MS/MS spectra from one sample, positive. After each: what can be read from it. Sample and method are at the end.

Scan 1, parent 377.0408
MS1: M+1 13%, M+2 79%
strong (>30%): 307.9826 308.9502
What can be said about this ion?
Likely inorganic or metal-containing ion. A better scan would help confirm this. Confidence 0.78. RT = 12.3 min CE 35.

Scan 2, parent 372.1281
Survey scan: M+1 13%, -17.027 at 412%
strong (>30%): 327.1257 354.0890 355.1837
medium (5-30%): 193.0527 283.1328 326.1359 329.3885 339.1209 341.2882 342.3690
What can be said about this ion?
The ion is C16H22NO9+. Another ion of the same compound would help confirm this. Some main peaks are unassigned, so the spectrum may be mixed. RT = 18.5 min CE 35.

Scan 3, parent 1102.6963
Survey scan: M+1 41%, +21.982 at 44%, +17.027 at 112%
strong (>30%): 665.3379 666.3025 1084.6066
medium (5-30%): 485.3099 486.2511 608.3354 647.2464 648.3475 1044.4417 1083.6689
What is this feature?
[M+H]+ of C60H92N8O11; a weak lead is Aureobasidin A, CCC(C)C1NC(=O)C2CCCN2C(=O)C(Cc2ccccc2)N(C)C(=O)C(Cc2ccccc2)NC(=O)C(C(C)C)N(C)C(=O)C(C(C)CC)OC(=O)C(C(C)(C)O)N(C)C(=O)C(CC(C)C)NC(=O)C(C(C)C)N(C)C1=O or something close to it. What was isolated is the M+1 isotope of that ion. Confidence 0.52. RT = 18.8 min CE 35.

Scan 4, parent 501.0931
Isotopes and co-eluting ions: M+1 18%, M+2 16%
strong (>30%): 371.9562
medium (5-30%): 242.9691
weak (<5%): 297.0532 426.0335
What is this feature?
Likely inorganic or metal-containing ion. Confidence 0.65. RT = 24.5 min CE 35.

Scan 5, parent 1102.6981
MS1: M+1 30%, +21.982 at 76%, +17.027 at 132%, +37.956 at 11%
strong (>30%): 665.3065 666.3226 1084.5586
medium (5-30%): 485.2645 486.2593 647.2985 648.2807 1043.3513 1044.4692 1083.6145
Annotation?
[M+H]+ of C60H92N8O11; a weak lead is Aureobasidin A, CCC(C)C1NC(=O)C2CCCN2C(=O)C(Cc2ccccc2)N(C)C(=O)C(Cc2ccccc2)NC(=O)C(C(C)C)N(C)C(=O)C(C(C)CC)OC(=O)C(C(C)(C)O)N(C)C(=O)C(CC(C)C)NC(=O)C(C(C)C)N(C)C1=O or something close to it. What was isolated is the M+1 isotope of that ion. Confidence 0.52. RT = 24.8 min CE 35.

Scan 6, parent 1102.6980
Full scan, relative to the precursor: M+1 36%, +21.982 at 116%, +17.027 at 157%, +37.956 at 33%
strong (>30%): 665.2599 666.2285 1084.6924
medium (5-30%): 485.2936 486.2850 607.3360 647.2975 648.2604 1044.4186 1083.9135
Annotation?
[M+H]+ of C60H92N8O11; a weak lead is Aureobasidin A, CCC(C)C1NC(=O)C2CCCN2C(=O)C(Cc2ccccc2)N(C)C(=O)C(Cc2ccccc2)NC(=O)C(C(C)C)N(C)C(=O)C(C(C)CC)OC(=O)C(C(C)(C)O)N(C)C(=O)C(CC(C)C)NC(=O)C(C(C)C)N(C)C1=O or something close to it. What was isolated is the M+1 isotope of that ion. Confidence 0.52. RT = 32.3 min CE 35.

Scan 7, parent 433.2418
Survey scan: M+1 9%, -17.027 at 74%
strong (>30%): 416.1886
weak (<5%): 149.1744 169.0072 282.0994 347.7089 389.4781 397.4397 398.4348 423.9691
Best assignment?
Ion formula probably C24H34NO6+. What was isolated is the M+1 isotope of that ion. RT = 40.5 min CE 35.

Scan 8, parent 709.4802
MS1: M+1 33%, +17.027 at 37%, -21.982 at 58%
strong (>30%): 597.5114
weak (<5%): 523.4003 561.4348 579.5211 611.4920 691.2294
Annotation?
Ion formula probably C38H71NaO8P+. RT = 45.2 min CE 35.

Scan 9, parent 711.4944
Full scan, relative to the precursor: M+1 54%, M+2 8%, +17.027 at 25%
strong (>30%): 599.5003
medium (5-30%): 598.8901 613.3956 [C37H58O5P+ (loss of C3H14O3)] 693.3823
weak (<5%): 317.0710 473.2667 490.9609 583.5576 597.3663 631.6153
Best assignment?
[M+H]+ of C40H71O8P; a weak lead is CCCCCC=CCC=CCCCCCCCC(=O)OCC(COP(=O)(O)OC)OC(=O)CCCCCCCC=CCC=CCCCCC or something close to it. Confidence 0.53. RT = 45.7 min CE 35.
Candidates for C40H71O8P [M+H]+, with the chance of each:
- 14% CCC=CCC=CCC=CCCCCCCCCCC(=O)OC(COC(=O)CCCCCCCC=CCCCCCC)COP(=O)(O)OC
- 5% CCC=CCC=CCC=CCCCCCC(=O)OC(COC(=O)CCCCCCCCCC=CCCCCCCCC)COP(=O)(O)OC
- 5% CCCCCC=CCC=CCCCCCCCC(=O)OCC(COP(=O)(O)OC)OC(=O)CCCCCCCC=CCC=CCCCCC
- 5% CCCCC=CCCCCCCCC(=O)OCC(COP(=O)(O)OC)OC(=O)CCCCCCCCC=CCC=CCC=CCCCCC
- 4% CCC=CCC=CCC=CCCCCCCCC(=O)OC(COC(=O)CCCCCCCC=CCCCCCCCC)COP(=O)(O)OC
- 67% not listed

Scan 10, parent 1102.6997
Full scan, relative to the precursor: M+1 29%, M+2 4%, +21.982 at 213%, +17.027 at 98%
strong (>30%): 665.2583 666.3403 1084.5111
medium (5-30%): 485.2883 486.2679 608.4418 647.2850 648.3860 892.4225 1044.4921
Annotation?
[M+H]+ of C60H92N8O11; a weak lead is Aureobasidin A, CCC(C)C1NC(=O)C2CCCN2C(=O)C(Cc2ccccc2)N(C)C(=O)C(Cc2ccccc2)NC(=O)C(C(C)C)N(C)C(=O)C(C(C)CC)OC(=O)C(C(C)(C)O)N(C)C(=O)C(CC(C)C)NC(=O)C(C(C)C)N(C)C1=O or something close to it. What was isolated is the M+1 isotope of that ion. Confidence 0.52. RT = 47.0 min CE 35.

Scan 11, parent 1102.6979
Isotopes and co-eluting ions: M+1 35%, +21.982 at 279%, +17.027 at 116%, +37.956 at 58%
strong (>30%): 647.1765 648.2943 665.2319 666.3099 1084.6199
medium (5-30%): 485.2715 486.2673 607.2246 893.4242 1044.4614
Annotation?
[M+H]+ of C60H92N8O11; a weak lead is Aureobasidin A, CCC(C)C1NC(=O)C2CCCN2C(=O)C(Cc2ccccc2)N(C)C(=O)C(Cc2ccccc2)NC(=O)C(C(C)C)N(C)C(=O)C(C(C)CC)OC(=O)C(C(C)(C)O)N(C)C(=O)C(CC(C)C)NC(=O)C(C(C)C)N(C)C1=O or something close to it. What was isolated is the M+1 isotope of that ion. Confidence 0.52. RT = 47.9 min CE 35.

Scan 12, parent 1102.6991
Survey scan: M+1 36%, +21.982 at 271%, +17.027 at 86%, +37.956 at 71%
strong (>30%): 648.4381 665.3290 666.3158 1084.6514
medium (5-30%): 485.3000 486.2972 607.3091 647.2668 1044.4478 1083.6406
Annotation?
[M+H]+ of C60H92N8O11; a weak lead is Aureobasidin A, CCC(C)C1NC(=O)C2CCCN2C(=O)C(Cc2ccccc2)N(C)C(=O)C(Cc2ccccc2)NC(=O)C(C(C)C)N(C)C(=O)C(C(C)CC)OC(=O)C(C(C)(C)O)N(C)C(=O)C(CC(C)C)NC(=O)C(C(C)C)N(C)C1=O or something close to it. What was isolated is the M+1 isotope of that ion. Confidence 0.52. RT = 48.5 min CE 35.

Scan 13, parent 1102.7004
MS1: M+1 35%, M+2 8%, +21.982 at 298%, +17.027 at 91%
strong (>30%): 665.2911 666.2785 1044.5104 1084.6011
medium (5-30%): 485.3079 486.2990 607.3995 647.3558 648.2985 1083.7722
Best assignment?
[M+H]+ of C60H92N8O11; a weak lead is Aureobasidin A, CCC(C)C1NC(=O)C2CCCN2C(=O)C(Cc2ccccc2)N(C)C(=O)C(Cc2ccccc2)NC(=O)C(C(C)C)N(C)C(=O)C(C(C)CC)OC(=O)C(C(C)(C)O)N(C)C(=O)C(CC(C)C)NC(=O)C(C(C)C)N(C)C1=O or something close to it. What was isolated is the M+1 isotope of that ion. Confidence 0.52. RT = 49.8 min CE 35.

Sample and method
Organism listed for the study: Brassica oleracea var. capitata
Instrument: LTQ-FT (Thermo Fisher Scientific)
This injection: cultivar: K7-705; organism: Brassica oleracea var. capitata; tissue: leaf
Data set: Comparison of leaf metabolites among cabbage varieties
